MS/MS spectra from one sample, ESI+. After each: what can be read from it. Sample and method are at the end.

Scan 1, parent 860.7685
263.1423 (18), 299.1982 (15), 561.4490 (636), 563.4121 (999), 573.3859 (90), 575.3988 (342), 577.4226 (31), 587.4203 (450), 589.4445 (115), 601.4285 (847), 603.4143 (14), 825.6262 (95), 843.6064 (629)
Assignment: Ion formula probably C54H102NO6+. This scan alone may not settle the call. Much of the strong signal is not assigned to this ion. Observed at 1643 s.

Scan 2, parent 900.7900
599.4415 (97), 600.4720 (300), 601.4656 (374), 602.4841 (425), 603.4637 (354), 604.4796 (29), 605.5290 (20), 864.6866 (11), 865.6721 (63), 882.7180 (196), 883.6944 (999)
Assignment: Ion formula probably C57H104NO6+. The selected precursor is its M+2 isotope peak. Observed at 1632 s.

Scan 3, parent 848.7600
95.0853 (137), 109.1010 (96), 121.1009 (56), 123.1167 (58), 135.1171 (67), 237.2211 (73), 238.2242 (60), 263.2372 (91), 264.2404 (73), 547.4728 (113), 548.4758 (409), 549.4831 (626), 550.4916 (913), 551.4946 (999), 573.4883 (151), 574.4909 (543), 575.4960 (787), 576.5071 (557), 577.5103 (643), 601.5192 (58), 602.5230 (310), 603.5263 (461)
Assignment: Ion formula C53H100NO6+; adduct and structure open. The selected precursor is its M+2 isotope peak. Observed at 1628 s.

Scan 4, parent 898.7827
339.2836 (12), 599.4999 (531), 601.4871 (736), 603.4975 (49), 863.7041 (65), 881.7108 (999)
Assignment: Ion formula probably C57H104NO6+. Observed at 1632 s.

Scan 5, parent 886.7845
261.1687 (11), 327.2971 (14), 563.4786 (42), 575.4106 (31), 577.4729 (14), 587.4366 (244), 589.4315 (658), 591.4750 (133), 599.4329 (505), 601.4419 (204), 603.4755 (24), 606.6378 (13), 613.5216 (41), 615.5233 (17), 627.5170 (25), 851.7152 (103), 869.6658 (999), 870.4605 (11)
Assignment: Ion formula probably C56H104NO6+. Much of the strong signal is not assigned to this ion. Observed at 1652 s.

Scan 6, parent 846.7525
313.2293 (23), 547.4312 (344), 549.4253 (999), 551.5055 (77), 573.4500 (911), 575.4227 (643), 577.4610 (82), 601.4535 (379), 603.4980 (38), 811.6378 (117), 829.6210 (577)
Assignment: Ion formula C53H100NO6+; adduct and structure open. This scan alone may not settle the call. Much of the strong signal is not assigned to this ion. Observed at 1634 s.

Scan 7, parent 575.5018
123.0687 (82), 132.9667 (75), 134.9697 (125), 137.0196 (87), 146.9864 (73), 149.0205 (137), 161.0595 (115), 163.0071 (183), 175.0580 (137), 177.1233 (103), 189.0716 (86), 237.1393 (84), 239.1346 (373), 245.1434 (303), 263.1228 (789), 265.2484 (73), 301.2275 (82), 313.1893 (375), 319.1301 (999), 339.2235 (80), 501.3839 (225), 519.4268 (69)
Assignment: Ion formula C37H67O4+; adduct and structure open. This scan alone may not settle the call. Much of the strong signal is not assigned to this ion. Observed at 1635 s.

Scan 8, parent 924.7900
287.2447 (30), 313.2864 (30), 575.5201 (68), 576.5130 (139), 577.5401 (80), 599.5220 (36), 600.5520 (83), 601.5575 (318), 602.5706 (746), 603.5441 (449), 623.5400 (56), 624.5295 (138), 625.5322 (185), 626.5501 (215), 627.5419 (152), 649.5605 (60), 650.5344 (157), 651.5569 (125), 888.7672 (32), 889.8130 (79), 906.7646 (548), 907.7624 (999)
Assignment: Precursor loses NH3 to 907.7624. Ion formula probably C59H104NO6+. The selected precursor is its M+2 isotope peak. Estimated probability 0.84. Observed at 1622 s.

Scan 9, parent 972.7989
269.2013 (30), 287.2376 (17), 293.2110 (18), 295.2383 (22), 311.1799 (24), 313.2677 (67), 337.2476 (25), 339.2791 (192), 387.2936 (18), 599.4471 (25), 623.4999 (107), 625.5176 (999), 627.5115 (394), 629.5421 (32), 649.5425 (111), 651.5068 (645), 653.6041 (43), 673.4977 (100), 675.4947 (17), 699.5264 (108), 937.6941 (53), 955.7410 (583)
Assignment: Ion C63H106NO6+, likely [M+NH4]+ of C63H102O6; structure open. Observed at 1624 s.

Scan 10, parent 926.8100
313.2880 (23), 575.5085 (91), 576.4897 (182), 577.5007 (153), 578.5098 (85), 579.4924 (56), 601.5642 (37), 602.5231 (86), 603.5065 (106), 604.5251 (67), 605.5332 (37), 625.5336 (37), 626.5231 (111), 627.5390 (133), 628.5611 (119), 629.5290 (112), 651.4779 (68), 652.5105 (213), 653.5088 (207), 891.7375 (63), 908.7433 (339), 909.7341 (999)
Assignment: Ion formula probably C59H106NO6+. The selected precursor is its M+2 isotope peak. Observed at 1646 s.

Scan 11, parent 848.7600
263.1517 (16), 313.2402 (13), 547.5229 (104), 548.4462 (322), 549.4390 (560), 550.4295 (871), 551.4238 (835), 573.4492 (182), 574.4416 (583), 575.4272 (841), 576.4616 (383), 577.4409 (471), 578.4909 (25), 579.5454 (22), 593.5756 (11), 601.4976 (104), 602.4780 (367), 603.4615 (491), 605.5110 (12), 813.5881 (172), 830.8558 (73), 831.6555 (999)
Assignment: Ion formula C53H100NO6+; adduct and structure open. The selected precursor is its M+2 isotope peak. Observed at 1628 s.

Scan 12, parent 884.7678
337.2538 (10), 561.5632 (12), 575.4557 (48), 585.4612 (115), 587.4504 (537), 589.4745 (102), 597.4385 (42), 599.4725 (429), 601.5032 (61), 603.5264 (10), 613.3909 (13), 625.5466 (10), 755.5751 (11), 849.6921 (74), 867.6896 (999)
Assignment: Ion formula probably C56H102NO6+. Much of the strong signal is not assigned to this ion. Observed at 1620 s.

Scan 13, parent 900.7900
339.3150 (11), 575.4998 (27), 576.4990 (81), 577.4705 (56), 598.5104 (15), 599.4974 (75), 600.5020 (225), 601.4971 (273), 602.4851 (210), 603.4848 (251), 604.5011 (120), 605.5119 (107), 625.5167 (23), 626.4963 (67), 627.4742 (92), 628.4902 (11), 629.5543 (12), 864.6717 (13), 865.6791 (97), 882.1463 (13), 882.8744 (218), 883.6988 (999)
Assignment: Ion formula probably C57H104NO6+. The selected precursor is its M+2 isotope peak. Observed at 1641 s.

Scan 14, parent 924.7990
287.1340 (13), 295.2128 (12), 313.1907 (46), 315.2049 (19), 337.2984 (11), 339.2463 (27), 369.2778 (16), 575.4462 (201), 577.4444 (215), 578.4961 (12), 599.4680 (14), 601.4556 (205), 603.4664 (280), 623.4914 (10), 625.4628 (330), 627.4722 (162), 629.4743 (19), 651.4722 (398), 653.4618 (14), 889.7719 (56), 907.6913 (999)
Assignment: Ion formula probably C59H106NO6+. Much of the strong signal is not assigned to this ion. Observed at 1647 s.

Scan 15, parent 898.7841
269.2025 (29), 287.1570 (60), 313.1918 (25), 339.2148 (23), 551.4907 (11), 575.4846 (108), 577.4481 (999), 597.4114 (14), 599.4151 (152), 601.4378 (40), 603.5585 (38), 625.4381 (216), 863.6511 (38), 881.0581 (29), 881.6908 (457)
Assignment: Ion C57H104NO6+, likely [M+NH4]+ of C57H100O6; structure open. Class: Glycerolipids. This scan alone may not settle the call. Estimated probability 0.93. Observed at 1649 s.

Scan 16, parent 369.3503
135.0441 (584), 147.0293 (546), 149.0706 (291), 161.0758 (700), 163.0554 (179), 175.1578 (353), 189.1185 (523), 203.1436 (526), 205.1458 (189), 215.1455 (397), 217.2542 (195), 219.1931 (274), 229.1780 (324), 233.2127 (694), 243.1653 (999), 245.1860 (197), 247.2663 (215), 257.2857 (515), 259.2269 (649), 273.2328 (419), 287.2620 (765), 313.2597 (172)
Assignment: Ion formula C27H45+; adduct and structure open. This scan alone may not settle the call. Much of the strong signal is not assigned to this ion. Observed at 1651 s.

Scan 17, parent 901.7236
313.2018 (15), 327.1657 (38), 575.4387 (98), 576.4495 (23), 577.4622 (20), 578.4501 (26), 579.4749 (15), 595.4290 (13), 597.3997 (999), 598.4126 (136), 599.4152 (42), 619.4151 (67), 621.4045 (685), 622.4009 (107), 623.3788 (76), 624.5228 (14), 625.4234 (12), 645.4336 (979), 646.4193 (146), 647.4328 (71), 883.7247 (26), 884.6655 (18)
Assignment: Ion formula C57H98NaO6+; adduct and structure open. This scan alone may not settle the call. Much of the strong signal is not assigned to this ion. Observed at 1624 s.

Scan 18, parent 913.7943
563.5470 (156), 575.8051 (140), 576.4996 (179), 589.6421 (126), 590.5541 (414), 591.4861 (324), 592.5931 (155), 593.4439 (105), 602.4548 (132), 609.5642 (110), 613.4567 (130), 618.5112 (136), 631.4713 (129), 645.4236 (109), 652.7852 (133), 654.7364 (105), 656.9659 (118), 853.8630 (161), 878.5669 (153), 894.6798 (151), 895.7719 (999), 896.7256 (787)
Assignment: Ion formula probably C57H105N2O6+. Another ion of the same compound would help confirm this. Observed at 1633 s.

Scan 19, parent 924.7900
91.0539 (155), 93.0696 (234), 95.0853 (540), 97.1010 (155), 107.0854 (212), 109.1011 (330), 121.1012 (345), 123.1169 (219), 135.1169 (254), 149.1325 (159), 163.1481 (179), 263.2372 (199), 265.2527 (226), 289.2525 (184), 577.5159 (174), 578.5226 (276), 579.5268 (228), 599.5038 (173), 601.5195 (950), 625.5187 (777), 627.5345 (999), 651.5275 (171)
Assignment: Ion formula probably C59H104NO6+. Observed at 1638 s.

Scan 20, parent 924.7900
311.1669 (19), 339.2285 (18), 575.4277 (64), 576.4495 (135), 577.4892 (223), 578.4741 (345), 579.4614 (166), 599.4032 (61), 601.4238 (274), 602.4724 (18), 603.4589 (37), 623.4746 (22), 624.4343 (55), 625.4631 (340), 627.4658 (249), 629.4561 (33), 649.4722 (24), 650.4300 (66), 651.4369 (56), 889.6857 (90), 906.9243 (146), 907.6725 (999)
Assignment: Ion formula probably C59H104NO6+. The selected precursor is its M+2 isotope peak. Observed at 1639 s.

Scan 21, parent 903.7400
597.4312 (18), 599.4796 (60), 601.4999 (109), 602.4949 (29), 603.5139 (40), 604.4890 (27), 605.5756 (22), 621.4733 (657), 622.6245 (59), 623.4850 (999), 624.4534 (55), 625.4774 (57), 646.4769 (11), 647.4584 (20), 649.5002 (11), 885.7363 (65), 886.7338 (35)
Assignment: Ion formula C57H100NaO6+; adduct and structure open. This scan alone may not settle the call. Much of the strong signal is not assigned to this ion. Observed at 1635 s.

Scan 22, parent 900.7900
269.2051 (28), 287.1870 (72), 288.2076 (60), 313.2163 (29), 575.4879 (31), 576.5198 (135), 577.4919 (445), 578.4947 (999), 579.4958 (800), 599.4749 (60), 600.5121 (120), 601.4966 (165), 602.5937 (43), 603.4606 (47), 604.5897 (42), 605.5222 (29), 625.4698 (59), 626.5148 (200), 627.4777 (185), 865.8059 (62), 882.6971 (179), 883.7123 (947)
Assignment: Ion formula C57H104NO6+; adduct and structure open. The selected precursor is its M+2 isotope peak. Observed at 1649 s.

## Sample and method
Sample origin: Homo sapiens
Acquired on: LTQ Velos ETD
Method: LC-MS/MS lipidomics, positive mode
Clinical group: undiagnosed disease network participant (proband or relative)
Material: blood plasma
Project: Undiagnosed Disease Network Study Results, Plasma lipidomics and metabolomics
